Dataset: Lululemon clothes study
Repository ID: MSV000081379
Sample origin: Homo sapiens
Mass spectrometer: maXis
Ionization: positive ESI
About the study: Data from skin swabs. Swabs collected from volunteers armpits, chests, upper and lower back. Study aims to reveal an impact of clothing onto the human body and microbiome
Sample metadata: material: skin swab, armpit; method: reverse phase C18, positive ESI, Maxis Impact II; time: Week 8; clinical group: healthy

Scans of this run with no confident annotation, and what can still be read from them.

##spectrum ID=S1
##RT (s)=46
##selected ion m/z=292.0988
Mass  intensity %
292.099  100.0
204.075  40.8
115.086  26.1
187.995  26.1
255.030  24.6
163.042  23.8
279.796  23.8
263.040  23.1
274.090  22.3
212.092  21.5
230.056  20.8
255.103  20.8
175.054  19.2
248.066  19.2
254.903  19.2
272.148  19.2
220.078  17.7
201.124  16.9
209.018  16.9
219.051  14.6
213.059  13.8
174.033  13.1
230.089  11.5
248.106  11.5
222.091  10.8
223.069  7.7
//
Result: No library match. No confident formula. Precursor loses H2O to 274.090. Low-mass fragments fit 115.086 C5H11N2O+.

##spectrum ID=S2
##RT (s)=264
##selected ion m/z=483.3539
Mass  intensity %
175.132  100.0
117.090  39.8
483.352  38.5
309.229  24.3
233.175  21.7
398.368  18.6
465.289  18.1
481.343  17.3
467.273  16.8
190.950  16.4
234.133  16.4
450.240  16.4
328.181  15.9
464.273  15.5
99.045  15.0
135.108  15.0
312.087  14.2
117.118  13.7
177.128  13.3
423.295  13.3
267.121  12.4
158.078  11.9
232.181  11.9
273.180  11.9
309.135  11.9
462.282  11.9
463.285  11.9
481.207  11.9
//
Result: Fragment formulas: 175.132 C9H19O3+, 117.090 C6H13O2+. [M+H]+ of C24H50O9; best candidate, uncertain: PPG (8), CC(O)COC(C)COC(C)COC(C)COC(C)COC(C)COC(C)COC(C)CO. Much of the strong signal is not assigned to this ion.

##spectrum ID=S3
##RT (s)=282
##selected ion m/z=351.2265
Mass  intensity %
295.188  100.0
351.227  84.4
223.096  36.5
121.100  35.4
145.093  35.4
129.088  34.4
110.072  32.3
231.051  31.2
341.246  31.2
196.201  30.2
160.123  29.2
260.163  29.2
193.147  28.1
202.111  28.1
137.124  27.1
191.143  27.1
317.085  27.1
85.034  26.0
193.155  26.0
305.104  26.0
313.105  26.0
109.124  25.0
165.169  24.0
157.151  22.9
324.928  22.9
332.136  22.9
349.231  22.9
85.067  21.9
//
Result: Tentative composition C17H32N2NaO4+. This ion alone may not settle the call.

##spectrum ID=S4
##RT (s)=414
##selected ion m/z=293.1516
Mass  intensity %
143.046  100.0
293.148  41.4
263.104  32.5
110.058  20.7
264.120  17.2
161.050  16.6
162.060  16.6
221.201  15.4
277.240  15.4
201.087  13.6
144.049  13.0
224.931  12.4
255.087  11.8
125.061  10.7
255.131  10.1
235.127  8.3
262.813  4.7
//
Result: Ion C18H22NaO2+, likely [M+Na]+ of C18H22O2; structure open. This ion alone may not settle the call. Estimated probability 0.87.
